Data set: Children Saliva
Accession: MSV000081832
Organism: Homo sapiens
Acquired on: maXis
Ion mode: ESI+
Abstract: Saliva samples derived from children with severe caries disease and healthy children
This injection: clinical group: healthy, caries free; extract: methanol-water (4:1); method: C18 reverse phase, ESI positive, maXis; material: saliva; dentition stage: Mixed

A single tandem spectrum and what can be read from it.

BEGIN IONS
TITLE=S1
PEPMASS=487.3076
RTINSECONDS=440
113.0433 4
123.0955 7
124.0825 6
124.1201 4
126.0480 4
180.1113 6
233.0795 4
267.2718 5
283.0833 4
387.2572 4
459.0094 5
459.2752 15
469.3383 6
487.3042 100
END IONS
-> Losses from the precursor: C2H4 to 459.2752.
